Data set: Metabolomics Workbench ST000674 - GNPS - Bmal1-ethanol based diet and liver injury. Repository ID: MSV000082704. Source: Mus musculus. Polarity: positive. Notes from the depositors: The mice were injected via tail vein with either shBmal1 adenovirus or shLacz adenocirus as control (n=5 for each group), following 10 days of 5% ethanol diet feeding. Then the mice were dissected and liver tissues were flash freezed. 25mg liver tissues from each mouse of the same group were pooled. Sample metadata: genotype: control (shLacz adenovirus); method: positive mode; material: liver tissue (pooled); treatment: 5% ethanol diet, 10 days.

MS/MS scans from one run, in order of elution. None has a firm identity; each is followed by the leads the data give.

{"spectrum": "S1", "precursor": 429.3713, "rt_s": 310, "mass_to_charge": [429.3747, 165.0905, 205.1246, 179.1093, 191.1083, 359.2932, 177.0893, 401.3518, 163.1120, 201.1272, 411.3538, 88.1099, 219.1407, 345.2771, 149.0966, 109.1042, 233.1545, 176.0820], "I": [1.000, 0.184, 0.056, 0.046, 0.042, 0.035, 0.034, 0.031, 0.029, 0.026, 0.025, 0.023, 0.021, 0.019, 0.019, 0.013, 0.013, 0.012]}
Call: C29H49O2+; most likely C29H48O2 as [M+H]+. No structure assigned. Class: Prenol lipids. A better scan would help confirm this. Estimated probability 0.79.
Structure candidates for C29H48O2 [M+H]+, most likely first: Cc1c(C)c2c(c(C)c1O)CCC(C)(C=CCC(C)CCCC(C)CCCC(C)C)O2 0.17; Cc1c(C)c2c(c(C)c1O)CCC(C)(CCCC(C)CCCC(C)CCC1CC1C)O2 0.05; C=C(C)C(CCC(C)CCCC(C)C)CCC1(C)CCc2c(C)c(O)c(C)c(C)c2O1 0.04; CCCCCCCCCCCCCC=CCC1(C)CCc2c(C)c(O)c(C)c(C)c2O1 0.03; none of these 0.71
Annotated peaks: 149.0966 C10H13O+; 163.1120 C11H15O+; 165.0905 C10H13O2+; 201.1272 C14H17O+; 233.1545 C15H21O2+ (loss of C14H28); 345.2771 C23H37O2+ (loss of C6H12); 359.2932 C24H39O2+ (loss of C5H10); 429.3747 precursor

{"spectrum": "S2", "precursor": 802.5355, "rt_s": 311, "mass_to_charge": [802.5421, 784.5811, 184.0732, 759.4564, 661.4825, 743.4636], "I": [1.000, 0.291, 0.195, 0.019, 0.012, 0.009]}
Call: Tentative composition C46H77NO8P+. A better scan would help confirm this.

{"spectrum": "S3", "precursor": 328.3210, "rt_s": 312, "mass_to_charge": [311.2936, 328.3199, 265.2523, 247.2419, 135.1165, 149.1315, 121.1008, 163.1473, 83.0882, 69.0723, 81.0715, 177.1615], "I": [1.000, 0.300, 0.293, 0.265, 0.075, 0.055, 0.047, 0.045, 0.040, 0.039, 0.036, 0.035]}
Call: Probably FA 18:1 ethyl ester, C20H38O2, as [M+NH4]+. Estimated probability 0.72.
Annotated peaks: 121.1008 C9H13+; 135.1165 C10H15+ (loss of C10H27NO2); 163.1473 C12H19+ (loss of C8H23NO2); 247.2419 C18H31+ (loss of C2H11NO2); 265.2523 C18H33O+ (loss of C2H9NO); 311.2936 C20H39O2+ (loss of NH3); 328.3199 precursor

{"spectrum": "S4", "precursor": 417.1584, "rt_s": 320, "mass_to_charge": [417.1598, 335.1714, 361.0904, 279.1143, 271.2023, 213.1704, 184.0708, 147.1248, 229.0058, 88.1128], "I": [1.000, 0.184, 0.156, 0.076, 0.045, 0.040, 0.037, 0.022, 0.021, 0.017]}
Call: Low-mass fragments fit 147.1248 C5H15N4O+, 88.1128 C5H14N+. Candidate ion formulas, none certain: C20H25N4O4S+ 0.12. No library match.

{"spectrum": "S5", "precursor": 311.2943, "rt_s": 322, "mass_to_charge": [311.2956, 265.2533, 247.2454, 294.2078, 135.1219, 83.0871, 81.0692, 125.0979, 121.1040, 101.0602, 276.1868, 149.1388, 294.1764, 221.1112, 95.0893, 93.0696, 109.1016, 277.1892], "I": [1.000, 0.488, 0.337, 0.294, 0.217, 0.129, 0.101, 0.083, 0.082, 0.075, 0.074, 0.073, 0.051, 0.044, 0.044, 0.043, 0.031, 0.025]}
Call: C20H39O2+; most likely C20H38O2 as [M+H]+. No structure assigned.

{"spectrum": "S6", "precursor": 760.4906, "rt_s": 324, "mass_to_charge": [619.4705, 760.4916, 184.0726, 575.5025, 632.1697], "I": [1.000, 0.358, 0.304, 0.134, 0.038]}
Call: Tentative composition C43H71NO8P+.

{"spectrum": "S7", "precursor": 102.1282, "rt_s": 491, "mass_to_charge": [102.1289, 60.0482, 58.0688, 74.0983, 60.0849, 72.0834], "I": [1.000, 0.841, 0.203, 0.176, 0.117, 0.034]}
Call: Tentative composition C6H16N+. Some main peaks are unassigned, so the spectrum may be mixed.

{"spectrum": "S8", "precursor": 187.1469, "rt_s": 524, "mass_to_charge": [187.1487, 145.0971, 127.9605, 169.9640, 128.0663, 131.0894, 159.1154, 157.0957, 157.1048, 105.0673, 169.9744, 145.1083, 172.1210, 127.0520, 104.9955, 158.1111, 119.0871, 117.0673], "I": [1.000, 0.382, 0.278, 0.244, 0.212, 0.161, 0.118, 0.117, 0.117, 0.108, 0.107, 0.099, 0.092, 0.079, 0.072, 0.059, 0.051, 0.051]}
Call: Tentative composition C14H19+. This spectrum alone may not be enough to confirm it. Some main peaks are unassigned, so the spectrum may be mixed.

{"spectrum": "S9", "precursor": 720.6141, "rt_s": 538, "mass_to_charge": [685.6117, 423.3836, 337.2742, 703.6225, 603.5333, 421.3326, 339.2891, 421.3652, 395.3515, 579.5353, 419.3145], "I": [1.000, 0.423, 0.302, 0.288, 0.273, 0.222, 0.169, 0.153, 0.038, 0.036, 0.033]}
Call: Tentative composition C44H82NO6+. Class: Glycerolipids. A better scan would help confirm this. Estimated probability 0.87.
Annotated peaks: 337.2742 C21H37O3+; 339.2891 C21H39O3+; 421.3326 C26H45O4+; 421.3652 C27H49O3+; 423.3836 C27H51O3+; 603.5333 C39H71O4+ (loss of C5H11NO2)

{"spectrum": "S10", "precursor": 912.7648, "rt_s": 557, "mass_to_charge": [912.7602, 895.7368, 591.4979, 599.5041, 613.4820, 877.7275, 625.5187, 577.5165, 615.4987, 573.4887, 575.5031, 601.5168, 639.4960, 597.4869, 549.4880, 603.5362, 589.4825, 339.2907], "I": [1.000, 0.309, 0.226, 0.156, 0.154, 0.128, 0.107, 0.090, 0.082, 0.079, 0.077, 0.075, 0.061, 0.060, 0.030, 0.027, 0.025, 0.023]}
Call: Tentative composition C57H102NO7+.
Annotated peaks: 339.2907 C21H39O3+; 549.4880 C35H65O4+; 573.4887 C37H65O4+; 575.5031 C37H67O4+; 577.5165 C37H69O4+; 589.4825 C37H65O5+; 591.4979 C37H67O5+; 597.4869 C39H65O4+; 599.5041 C39H67O4+; 601.5168 C39H69O4+; 603.5362 C39H71O4+; 613.4820 C39H65O5+; 615.4987 C39H67O5+; 625.5187 C41H69O4+; 639.4960 C41H67O5+; 877.7275 C57H97O6+ (loss of H2O + NH3); 895.7368 C57H99O7+ (loss of NH3); 912.7602 precursor

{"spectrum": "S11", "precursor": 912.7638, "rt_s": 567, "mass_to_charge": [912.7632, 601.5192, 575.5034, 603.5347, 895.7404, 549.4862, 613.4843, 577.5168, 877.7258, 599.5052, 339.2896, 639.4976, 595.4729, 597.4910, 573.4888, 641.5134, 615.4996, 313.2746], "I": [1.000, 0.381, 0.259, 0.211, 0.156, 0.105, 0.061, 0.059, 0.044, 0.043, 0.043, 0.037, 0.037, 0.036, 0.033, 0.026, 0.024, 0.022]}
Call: Tentative composition C57H102NO7+.
Annotated peaks: 313.2746 C19H37O3+; 339.2896 C21H39O3+; 549.4862 C35H65O4+; 573.4888 C37H65O4+; 575.5034 C37H67O4+; 577.5168 C37H69O4+; 595.4729 C39H63O4+; 597.4910 C39H65O4+; 599.5052 C39H67O4+; 601.5192 C39H69O4+; 603.5347 C39H71O4+; 613.4843 C39H65O5+; 615.4996 C39H67O5+; 639.4976 C41H67O5+; 641.5134 C41H69O5+; 877.7258 C57H97O6+ (loss of H2O + NH3); 895.7404 C57H99O7+ (loss of NH3); 912.7632 precursor

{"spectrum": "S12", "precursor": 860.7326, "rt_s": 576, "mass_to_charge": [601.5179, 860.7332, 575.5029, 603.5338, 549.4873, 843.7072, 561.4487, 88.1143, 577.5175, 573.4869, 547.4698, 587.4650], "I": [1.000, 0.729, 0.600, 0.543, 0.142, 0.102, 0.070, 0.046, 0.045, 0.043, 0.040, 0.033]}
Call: Tentative composition C53H98NO7+.
Annotated peaks: 547.4698 C35H63O4+; 549.4873 C35H65O4+; 561.4487 C35H61O5+; 573.4869 C37H65O4+; 575.5029 C37H67O4+; 577.5175 C37H69O4+; 601.5179 C39H69O4+; 603.5338 C39H71O4+; 843.7072 C53H95O7+ (loss of NH3); 860.7332 precursor

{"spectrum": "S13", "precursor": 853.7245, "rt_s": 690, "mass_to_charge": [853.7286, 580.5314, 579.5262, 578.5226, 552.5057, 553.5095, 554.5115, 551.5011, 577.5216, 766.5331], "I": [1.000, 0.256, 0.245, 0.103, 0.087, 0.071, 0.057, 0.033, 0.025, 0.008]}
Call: Tentative composition C53H98NaO6+. Another ion of the same compound would help confirm this.

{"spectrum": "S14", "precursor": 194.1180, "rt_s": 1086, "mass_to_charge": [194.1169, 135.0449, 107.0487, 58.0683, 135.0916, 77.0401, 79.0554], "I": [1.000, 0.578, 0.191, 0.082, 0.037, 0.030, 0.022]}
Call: Tentatively (4-carboxyphenyl)methyl-trimethylazanium, C[N+](C)(C)Cc1ccc(C(=O)O)cc1 (C11H16NO2, [M]+). Estimated probability 0.56.
Structure candidates for C11H16NO2 [M]+, most likely first: (4-carboxyphenyl)methyl-trimethylazanium, C[N+](C)(C)Cc1ccc(C(=O)O)cc1 0.56; (3-carboxyphenyl)methyl-trimethylazanium, C[N+](C)(C)Cc1cccc(C(=O)O)c1 0.06; none of these 0.38
Annotated peaks: 107.0487 C7H7O+ (loss of C4H9NO); 135.0449 C8H7O2+ (loss of C3H9N); 194.1169 precursor

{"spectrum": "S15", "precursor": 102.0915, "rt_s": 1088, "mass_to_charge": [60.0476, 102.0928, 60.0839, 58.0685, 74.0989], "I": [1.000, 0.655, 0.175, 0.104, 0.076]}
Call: Tentative composition C5H12NO+.

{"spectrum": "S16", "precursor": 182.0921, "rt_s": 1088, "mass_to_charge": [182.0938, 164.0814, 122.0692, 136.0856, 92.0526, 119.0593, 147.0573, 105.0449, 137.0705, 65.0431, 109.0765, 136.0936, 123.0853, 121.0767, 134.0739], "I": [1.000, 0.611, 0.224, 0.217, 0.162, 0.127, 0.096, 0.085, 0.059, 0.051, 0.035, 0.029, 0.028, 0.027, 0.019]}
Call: Tentative composition C8H12N3O2+. This spectrum alone may not be enough to confirm it.

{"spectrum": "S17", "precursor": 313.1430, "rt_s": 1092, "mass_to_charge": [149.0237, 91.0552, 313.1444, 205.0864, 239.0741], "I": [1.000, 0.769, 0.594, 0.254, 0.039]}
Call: Likely Benzyl butyl phthalate, CCCCOC(=O)c1ccccc1C(=O)OCc1ccccc1 or a close isomer (C19H20O4, [M+H]+). Class: Benzene and substituted derivatives. Estimated probability 0.81.
Structure candidates for C19H20O4 [M+H]+, most likely first: Benzyl butyl phthalate, CCCCOC(=O)c1ccccc1C(=O)OCc1ccccc1 0.45; none of these 0.55
Annotated peaks: 91.0552 C7H7+; 149.0237 C8H5O3+ (loss of C11H16O); 205.0864 C12H13O3+ (loss of C7H8O); 313.1444 precursor

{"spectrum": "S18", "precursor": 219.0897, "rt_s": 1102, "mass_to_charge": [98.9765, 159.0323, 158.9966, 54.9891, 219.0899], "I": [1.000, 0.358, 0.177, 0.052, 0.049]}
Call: Reads as metal adduct ion. Estimated probability 0.71.

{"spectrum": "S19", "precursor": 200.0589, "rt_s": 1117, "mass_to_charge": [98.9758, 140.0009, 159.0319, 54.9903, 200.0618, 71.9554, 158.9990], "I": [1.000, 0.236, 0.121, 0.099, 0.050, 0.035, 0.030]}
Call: Probably not a sample metabolite as such: calcium adduct ion, CaC7H14NO3+. Estimated probability 0.58.

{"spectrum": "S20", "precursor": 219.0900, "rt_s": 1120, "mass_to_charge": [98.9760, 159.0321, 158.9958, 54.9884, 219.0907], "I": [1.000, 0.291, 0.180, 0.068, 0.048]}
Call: Reads as metal adduct ion. Estimated probability 0.71.

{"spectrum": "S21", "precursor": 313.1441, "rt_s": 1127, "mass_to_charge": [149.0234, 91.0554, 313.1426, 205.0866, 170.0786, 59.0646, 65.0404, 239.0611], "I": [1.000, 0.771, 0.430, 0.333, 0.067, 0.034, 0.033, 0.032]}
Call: Likely Benzyl butyl phthalate, CCCCOC(=O)c1ccccc1C(=O)OCc1ccccc1 or a close isomer (C19H20O4, [M+H]+). Class: Benzene and substituted derivatives. Estimated probability 0.81.
Structure candidates for C19H20O4 [M+H]+, most likely first: Benzyl butyl phthalate, CCCCOC(=O)c1ccccc1C(=O)OCc1ccccc1 0.45; none of these 0.55
Annotated peaks: 91.0554 C7H7+; 149.0234 C8H5O3+ (loss of C11H16O); 205.0866 C12H13O3+ (loss of C7H8O); 313.1426 precursor

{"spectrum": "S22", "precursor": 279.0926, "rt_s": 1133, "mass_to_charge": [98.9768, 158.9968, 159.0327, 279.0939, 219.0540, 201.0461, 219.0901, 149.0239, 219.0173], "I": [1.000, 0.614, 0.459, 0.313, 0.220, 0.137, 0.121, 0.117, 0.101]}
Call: Ion formula C18H16OP+; adduct and structure open. Some main peaks are unassigned, so the spectrum may be mixed.

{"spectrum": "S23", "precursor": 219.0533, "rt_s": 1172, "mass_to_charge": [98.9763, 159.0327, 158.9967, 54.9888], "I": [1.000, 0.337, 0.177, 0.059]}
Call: Reads as metal adduct ion. Estimated probability 0.60.
